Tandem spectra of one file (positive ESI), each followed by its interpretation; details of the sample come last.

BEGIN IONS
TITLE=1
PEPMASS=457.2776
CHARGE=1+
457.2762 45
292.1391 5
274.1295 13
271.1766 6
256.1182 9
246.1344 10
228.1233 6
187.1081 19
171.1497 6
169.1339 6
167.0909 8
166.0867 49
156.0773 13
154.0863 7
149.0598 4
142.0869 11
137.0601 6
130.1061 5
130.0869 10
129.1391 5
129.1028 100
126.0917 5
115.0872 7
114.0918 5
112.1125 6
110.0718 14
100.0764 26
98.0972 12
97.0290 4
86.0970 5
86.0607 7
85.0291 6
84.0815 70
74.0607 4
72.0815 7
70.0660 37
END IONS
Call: Ranked ion formulas (unconfirmed): C20H37N6O6+ (92% of fragment height). Low-mass fragments fit 171.1497 C9H19N2O+, 156.0773 C6H10N3O2+, 142.0869 C7H12NO2+, 130.0869 C6H12NO2+, 129.1028 C6H13N2O+, 115.0872 C5H11N2O+, 112.1125 C7H14N+, 110.0718 C5H8N3+, 100.0764 C5H10NO+, 98.0972 C6H12N+, 86.0607 C4H8NO+, 85.0291 C4H5O2+, 84.0815 C5H10N+, 72.0815 C4H10N+, 70.0660 C4H8N+. Retention 1.0 min.

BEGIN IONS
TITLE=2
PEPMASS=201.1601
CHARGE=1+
201.1602 22 C10H21N2O2+ precursor
184.1335 8 C10H18NO2+ loss of NH3
184.0959 19
184.0617 9
183.1135 5
183.0957 7
160.0972 15
159.0769 5
157.0976 5 C7H13N2O2+ loss of C3H8
156.1022 27 C8H14NO2+ loss of C2H7N
156.0659 58
143.0907 6
142.1231 10 C8H16NO+ loss of C2H5NO
142.0867 100 C7H12NO2+ loss of C3H9N
138.0918 16 C8H12NO+ loss of C2H9NO
138.0553 5
128.0713 20 C6H10NO2+ loss of C4H11N
124.0766 5 C7H10NO+ loss of C3H11NO
114.0919 31 C6H12NO+ loss of C4H9NO
114.0556 35 C5H8NO2+ loss of C5H13N
113.0715 11 C5H9N2O+ loss of C5H12O
112.0760 5 C6H10NO+ loss of C4H11NO
110.0609 6 C6H8NO+ loss of C4H13NO
101.0603 30 C5H9O2+ loss of C5H12N2
98.0604 5 C5H8NO+ loss of C5H13NO
96.0815 6 C6H10N+ loss of C4H11NO2
86.0971 7 C5H12N+ loss of C5H9NO2
86.0607 10 C4H8NO+ loss of C6H13NO
84.0815 69 C5H10N+ loss of C5H11NO2
84.0451 29 C4H6NO+ loss of C6H15NO
82.0658 10 C5H8N+ loss of C5H13NO2
72.0816 14 C4H10N+ loss of C6H11NO2
72.0449 5 C3H6NO+ loss of C7H15NO
71.0612 12 C3H7N2+ loss of C7H14O2
71.0501 7 C4H7O+ loss of C6H14N2O
70.0660 74 C4H8N+ loss of C6H13NO2
END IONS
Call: Likely formula C10H20N2O2 ([M+H]+, ion C10H21N2O2+). Estimated probability 0.83. Retention 1.0 min.

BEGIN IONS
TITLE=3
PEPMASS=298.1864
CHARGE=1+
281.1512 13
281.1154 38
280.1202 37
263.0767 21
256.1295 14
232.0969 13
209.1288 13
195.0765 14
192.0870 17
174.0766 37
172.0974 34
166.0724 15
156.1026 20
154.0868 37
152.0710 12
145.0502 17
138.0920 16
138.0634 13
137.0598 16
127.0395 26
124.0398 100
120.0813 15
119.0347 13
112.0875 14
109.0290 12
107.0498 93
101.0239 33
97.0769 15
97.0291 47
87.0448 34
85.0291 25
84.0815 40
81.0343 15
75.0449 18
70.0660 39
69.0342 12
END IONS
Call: Low-mass fragments fit 112.0875 C5H10N3+, 97.0769 C5H9N2+, 97.0291 C5H5O2+, 87.0448 C4H7O2+, 85.0291 C4H5O2+, 84.0815 C5H10N+, 81.0343 C5H5O+, 75.0449 C3H7O2+, 70.0660 C4H8N+, 69.0342 C4H5O+. Retention 1.1 min.

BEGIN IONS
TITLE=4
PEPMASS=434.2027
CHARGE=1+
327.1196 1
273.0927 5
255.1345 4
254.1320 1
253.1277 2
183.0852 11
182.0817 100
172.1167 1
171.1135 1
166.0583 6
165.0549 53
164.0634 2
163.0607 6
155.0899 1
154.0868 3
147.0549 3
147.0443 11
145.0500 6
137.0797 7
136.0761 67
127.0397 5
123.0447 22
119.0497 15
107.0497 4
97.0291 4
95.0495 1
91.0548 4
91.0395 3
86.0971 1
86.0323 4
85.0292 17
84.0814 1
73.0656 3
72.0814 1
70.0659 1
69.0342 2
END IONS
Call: Low-mass fragments fit 163.0607 C6H11O5+, 145.0500 C6H9O4+, 136.0761 C8H10NO+, 127.0397 C6H7O3+, 123.0447 C7H7O2+, 85.0292 C4H5O2+. Retention 1.2 min.

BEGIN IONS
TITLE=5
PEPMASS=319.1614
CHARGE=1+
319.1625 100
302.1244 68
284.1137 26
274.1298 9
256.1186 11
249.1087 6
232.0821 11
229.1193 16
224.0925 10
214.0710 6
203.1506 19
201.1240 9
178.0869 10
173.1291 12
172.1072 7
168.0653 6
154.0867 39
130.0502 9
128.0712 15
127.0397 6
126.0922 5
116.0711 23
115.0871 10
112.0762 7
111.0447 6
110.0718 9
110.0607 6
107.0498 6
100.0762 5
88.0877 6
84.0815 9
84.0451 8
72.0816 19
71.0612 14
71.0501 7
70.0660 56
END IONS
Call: Ranked ion formulas (unconfirmed): C12H23N4O6+ (95% of fragment height). Low-mass fragments fit 173.1291 C8H17N2O2+, 154.0867 C8H12NO2+, 130.0502 C5H8NO3+, 128.0712 C6H10NO2+, 126.0922 C7H12NO+, 116.0711 C5H10NO2+, 115.0871 C5H11N2O+, 112.0762 C6H10NO+, 111.0447 C6H7O2+, 110.0718 C5H8N3+, 110.0607 C6H8NO+, 107.0498 C7H7O+, 100.0762 C5H10NO+, 88.0877 C3H10N3+, 84.0815 C5H10N+, 84.0451 C4H6NO+, 72.0816 C4H10N+, 71.0612 C3H7N2+, 70.0660 C4H8N+. Retention 1.2 min.

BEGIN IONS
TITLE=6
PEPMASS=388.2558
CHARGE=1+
388.2564 16 C17H34N5O5+ precursor
371.1992 8
370.1976 27
352.1882 13
334.1772 11
305.1700 14
304.1662 53
242.1507 17 C11H20N3O3+ loss of C6H14N2O2
225.1719 9 C11H21N4O+ loss of C6H13NO4
210.1321 6
209.1289 54 C11H17N2O2+ loss of C6H17N3O3
208.1172 6
207.1134 45 C11H15N2O2+ loss of C6H19N3O3
187.1448 9 C9H19N2O2+
181.1340 6 C10H17N2O+
180.1219 12
179.1185 100 C10H15N2O+
175.1200 10 C6H15N4O2+
171.1134 7 C8H15N2O2+
148.0611 7 C5H10NO4+
147.0766 9 C5H11N2O3+
145.0497 7 C6H9O4+
131.1185 9 C6H15N2O+
130.0503 8 C5H8NO3+
129.1028 28 C6H13N2O+
127.0396 8 C6H7O3+
125.0714 27 C6H9N2O+
123.0445 25 C7H7O2+
112.0874 7 C5H10N3+
86.0972 58 C5H12N+
85.0291 11 C4H5O2+
84.0815 41 C5H10N+
84.0452 13 C4H6NO+
82.0658 7 C5H8N+
72.0816 14 C4H10N+
70.0659 62 C4H8N+
END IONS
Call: Ion formula probably C17H34N5O5+. This spectrum alone may not be enough to confirm it. Estimated probability 0.58. Retention 1.2 min.
Candidates for C17H33N5O5 [M+H]+, with the chance of each: glutaminylleucyllysine, CC(C)CC(NC(=O)C(N)CCC(N)=O)C(=O)NC(CCCCN)C(=O)O 0.11 | glutaminylisoleucyllysine, CCC(C)C(NC(=O)C(N)CCC(N)=O)C(=O)NC(CCCCN)C(=O)O 0.09 | not listed 0.80

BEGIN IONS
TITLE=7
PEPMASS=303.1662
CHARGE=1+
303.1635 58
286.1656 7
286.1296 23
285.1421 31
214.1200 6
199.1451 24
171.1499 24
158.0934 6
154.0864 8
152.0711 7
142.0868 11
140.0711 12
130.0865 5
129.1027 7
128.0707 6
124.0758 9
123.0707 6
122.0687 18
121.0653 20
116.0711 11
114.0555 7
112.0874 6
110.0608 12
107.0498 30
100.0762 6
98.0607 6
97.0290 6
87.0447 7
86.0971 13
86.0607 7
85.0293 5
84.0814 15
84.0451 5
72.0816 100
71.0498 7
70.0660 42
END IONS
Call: Low-mass fragments fit 171.1499 C9H19N2O+, 158.0934 C6H12N3O2+, 152.0711 C8H10NO2+, 142.0868 C7H12NO2+, 140.0711 C7H10NO2+, 130.0865 C6H12NO2+, 129.1027 C6H13N2O+, 116.0711 C5H10NO2+, 114.0555 C5H8NO2+, 112.0874 C5H10N3+, 110.0608 C6H8NO+, 100.0762 C5H10NO+, 98.0607 C5H8NO+, 97.0290 C5H5O2+, 87.0447 C4H7O2+, 86.0971 C5H12N+, 86.0607 C4H8NO+, 84.0814 C5H10N+, 84.0451 C4H6NO+, 72.0816 C4H10N+, 71.0498 C4H7O+, 70.0660 C4H8N+. Retention 1.3 min.

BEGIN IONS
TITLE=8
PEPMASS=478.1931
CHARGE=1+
478.1890 37 C20H32NO12+ precursor
461.2338 6
460.1794 10
395.1945 6
342.1350 7 C19H20NO5+ loss of CH12O7
324.1298 25 C12H22NO9+ loss of C8H10O3
317.0807 29
306.1197 11 C12H20NO8+ loss of C8H12O4
276.1096 37 C11H18NO7+
251.1044 17
204.0865 7
186.0762 22 C8H12NO4+
171.0116 35
168.0660 20 C8H10NO3+
162.0768 20 C6H12NO4+
154.0868 6 C8H12NO2+
152.0711 6 C8H10NO2+
144.0662 26 C6H10NO3+
138.0552 100 C7H8NO2+
137.0601 95 C8H9O2+
130.0869 6 C6H12NO2+
130.0503 30 C5H8NO3+
127.0395 10 C6H7O3+
126.0557 49 C6H8NO2+
122.0605 6 C7H8NO+
116.0724 7
107.0498 7 C7H7O+
97.0289 10 C5H5O2+
96.0453 9 C5H6NO+
86.0971 8 C5H12N+
85.0290 6 C4H5O2+
84.0815 25 C5H10N+
84.0452 27 C4H6NO+
81.0343 6 C5H5O+
72.0817 7 C4H10N+
70.0660 32 C4H8N+
END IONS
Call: Ion formula probably C20H32NO12+. Estimated probability 0.81. Retention 1.5 min.

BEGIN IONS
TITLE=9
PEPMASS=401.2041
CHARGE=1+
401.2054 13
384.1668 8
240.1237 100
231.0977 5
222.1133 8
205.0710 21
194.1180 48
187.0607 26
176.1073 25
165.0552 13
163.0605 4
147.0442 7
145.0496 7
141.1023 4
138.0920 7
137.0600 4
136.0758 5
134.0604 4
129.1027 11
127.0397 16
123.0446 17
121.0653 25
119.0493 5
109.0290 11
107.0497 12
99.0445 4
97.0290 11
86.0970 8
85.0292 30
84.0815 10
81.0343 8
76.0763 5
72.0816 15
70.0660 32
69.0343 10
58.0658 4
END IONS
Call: Ranked ion formulas (unconfirmed): C17H29N4O7+ (94% of fragment height). Low-mass fragments fit 138.0920 C8H12NO+, 129.1027 C6H13N2O+, 127.0397 C6H7O3+, 123.0446 C7H7O2+, 121.0653 C8H9O+, 109.0290 C6H5O2+, 107.0497 C7H7O+, 97.0290 C5H5O2+, 86.0970 C5H12N+, 85.0292 C4H5O2+, 84.0815 C5H10N+, 81.0343 C5H5O+, 76.0763 C3H10NO+, 72.0816 C4H10N+, 70.0660 C4H8N+, 69.0343 C4H5O+. Retention 1.5 min.

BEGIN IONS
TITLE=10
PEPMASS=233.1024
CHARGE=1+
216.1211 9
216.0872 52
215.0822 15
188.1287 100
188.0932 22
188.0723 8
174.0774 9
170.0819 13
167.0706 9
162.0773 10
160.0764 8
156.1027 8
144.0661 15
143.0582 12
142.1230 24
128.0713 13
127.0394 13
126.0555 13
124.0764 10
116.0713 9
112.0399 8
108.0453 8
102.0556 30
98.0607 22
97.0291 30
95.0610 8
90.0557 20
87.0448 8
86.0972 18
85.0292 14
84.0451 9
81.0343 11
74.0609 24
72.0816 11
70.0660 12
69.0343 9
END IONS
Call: Low-mass fragments fit 174.0774 C7H12NO4+, 170.0819 C8H12NO3+, 162.0773 C6H12NO4+, 156.1027 C8H14NO2+, 128.0713 C6H10NO2+, 127.0394 C6H7O3+, 126.0555 C6H8NO2+, 124.0764 C7H10NO+, 116.0713 C5H10NO2+, 112.0399 C5H6NO2+, 108.0453 C6H6NO+, 102.0556 C4H8NO2+, 98.0607 C5H8NO+, 97.0291 C5H5O2+, 95.0610 C5H7N2+, 90.0557 C3H8NO2+, 87.0448 C4H7O2+, 86.0972 C5H12N+, 85.0292 C4H5O2+, 84.0451 C4H6NO+, 81.0343 C5H5O+, 74.0609 C3H8NO+, 72.0816 C4H10N+, 69.0343 C4H5O+. Retention 1.5 min.

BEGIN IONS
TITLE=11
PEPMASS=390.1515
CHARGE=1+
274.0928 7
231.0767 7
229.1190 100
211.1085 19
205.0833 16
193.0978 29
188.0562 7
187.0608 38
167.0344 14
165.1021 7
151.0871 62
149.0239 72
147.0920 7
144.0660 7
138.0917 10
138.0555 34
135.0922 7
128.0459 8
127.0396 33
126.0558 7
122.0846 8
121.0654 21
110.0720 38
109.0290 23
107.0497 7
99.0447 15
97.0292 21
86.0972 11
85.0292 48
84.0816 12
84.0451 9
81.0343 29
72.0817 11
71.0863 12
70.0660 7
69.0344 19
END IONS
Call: Ranked ion formulas (unconfirmed): C15H24N3O9+ (96% of fragment height). Top candidate: [M+H]+ of C15H23N3O9. Assuming C15H24N3O9+: peaks explained: 274.0928 C11H16NO7+, 231.0767 C12H11N2O3+, 229.1190 C10H17N2O4+, 211.1085 C10H15N2O3+, 205.0833 C7H13N2O5+, 193.0978 C10H13N2O2+, 188.0562 C7H10NO5+, 187.0608 C8H11O5+, 167.0344 C8H7O4+, 151.0871 C8H11N2O+, 149.0239 C8H5O3+, 147.0920 C9H11N2+, 144.0660 C6H10NO3+, 138.0917 C8H12NO+, 138.0555 C7H8NO2+, 135.0922 C8H11N2+, 127.0396 C6H7O3+, 126.0558 C6H8NO2+, 121.0654 C8H9O+, 110.0720 C5H8N3+, 109.0290 C6H5O2+, 107.0497 C7H7O+, 99.0447 C5H7O2+, 97.0292 C5H5O2+, 86.0972 C5H12N+, 85.0292 C4H5O2+, 84.0816 C5H10N+, 84.0451 C4H6NO+, 81.0343 C5H5O+, 72.0817 C4H10N+, 71.0863 C5H11+, 70.0660 C4H8N+, 69.0344 C4H5O+. Retention 1.5 min.

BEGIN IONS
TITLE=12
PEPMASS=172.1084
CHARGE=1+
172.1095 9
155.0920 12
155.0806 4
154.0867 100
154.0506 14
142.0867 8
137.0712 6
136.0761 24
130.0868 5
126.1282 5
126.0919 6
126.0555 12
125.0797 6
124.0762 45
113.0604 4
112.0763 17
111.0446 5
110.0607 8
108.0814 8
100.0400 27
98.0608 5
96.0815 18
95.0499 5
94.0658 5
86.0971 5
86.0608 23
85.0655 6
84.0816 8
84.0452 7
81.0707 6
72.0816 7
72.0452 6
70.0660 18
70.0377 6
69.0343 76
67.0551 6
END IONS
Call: Ion formula C7H14N3O2+; adduct and structure open. Retention 1.6 min.

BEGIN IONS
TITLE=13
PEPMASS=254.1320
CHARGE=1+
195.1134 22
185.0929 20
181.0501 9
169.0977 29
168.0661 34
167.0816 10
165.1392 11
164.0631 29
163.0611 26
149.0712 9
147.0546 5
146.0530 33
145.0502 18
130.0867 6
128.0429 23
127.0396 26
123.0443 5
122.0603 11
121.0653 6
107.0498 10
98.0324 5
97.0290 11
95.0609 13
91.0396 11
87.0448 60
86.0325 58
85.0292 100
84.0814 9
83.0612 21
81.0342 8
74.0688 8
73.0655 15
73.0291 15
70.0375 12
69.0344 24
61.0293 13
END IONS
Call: Low-mass fragments fit 165.1392 C10H17N2+, 122.0603 C7H8NO+, 121.0653 C8H9O+, 107.0498 C7H7O+, 95.0609 C5H7N2+, 84.0814 C5H10N+, 83.0612 C4H7N2+, 81.0342 C5H5O+, 73.0655 C4H9O+. Retention 1.7 min.

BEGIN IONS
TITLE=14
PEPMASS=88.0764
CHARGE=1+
88.0764 100 C4H10NO+ precursor
72.0816 6
72.0452 3 C3H6NO+ loss of CH4
71.0693 2
71.0500 11 C4H7O+ loss of NH3
71.0136 1
70.0660 30 C4H8N+ loss of H2O
53.0032 2
END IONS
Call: Likely formula C4H9NO ([M+H]+, ion C4H10NO+). Estimated probability 0.80. Retention 1.7 min.

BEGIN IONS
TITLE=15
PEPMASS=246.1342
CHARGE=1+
230.1391 6
230.1039 4 C10H16NO5+ loss of CH4
220.1104 1
188.0929 3
182.0831 2
176.1188 6
174.1044 1
159.0687 2
142.0506 2
141.0671 3
130.0871 2
130.0511 1
128.0716 2
127.0396 8 C6H7O3+ loss of C5H13NO2
116.0709 2
109.0289 6 C6H5O2+ loss of C5H15NO3
107.0498 4 C7H7O+ loss of C4H13NO4
99.0448 2
98.0973 2
98.0608 5 C5H8NO+ loss of C6H12O4
97.0291 6 C5H5O2+ loss of C6H15NO3
95.0611 6
94.0659 1
87.0447 3
86.0972 1
86.0608 4
85.0655 4 C5H9O+ loss of C6H11NO4
85.0292 7 C4H5O2+ loss of C7H15NO3
84.0816 2
84.0452 1
82.0659 2
81.0342 7 C5H5O+ loss of C6H15NO4
72.0817 2
71.0693 4
70.0659 100 C4H8N+ loss of C7H12O5
69.0343 3
END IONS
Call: Ion formula probably C11H20NO5+. A better scan would help confirm this. Estimated probability 0.82. Retention 1.8 min.

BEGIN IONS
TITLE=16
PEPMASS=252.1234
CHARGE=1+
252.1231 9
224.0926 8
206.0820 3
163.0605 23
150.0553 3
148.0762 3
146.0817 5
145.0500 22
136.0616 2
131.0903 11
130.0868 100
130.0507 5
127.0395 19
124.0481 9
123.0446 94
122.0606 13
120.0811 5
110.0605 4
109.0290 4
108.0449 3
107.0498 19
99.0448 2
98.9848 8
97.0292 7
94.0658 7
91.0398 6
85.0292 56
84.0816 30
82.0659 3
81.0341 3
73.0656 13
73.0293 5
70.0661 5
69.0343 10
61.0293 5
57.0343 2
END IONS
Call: Ranked ion formulas (unconfirmed): C13H18NO4+ (81% of fragment height). Assuming C13H18NO4+: peaks explained: 224.0926 C11H14NO4+, 146.0817 C6H12NO3+, 145.0500 C6H9O4+, 130.0868 C6H12NO2+, 130.0507 C5H8NO3+, 127.0395 C6H7O3+, 123.0446 C7H7O2+, 122.0606 C7H8NO+, 120.0811 C8H10N+, 109.0290 C6H5O2+, 107.0498 C7H7O+, 97.0292 C5H5O2+, 94.0658 C6H8N+, 91.0398 C3H7O3+, 85.0292 C4H5O2+, 84.0816 C5H10N+, 73.0656 C4H9O+, 73.0293 C3H5O2+, 70.0661 C4H8N+, 69.0343 C4H5O+, 61.0293 C2H5O2+. Retention 1.8 min.

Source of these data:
Organism or sample type: Cyrtopodium glutiniferum
MS platform: Q Exactive Plus
Preparation in this study: Orchid extracts analysed on a Q Exactive Plus mass spectrometer.
Study: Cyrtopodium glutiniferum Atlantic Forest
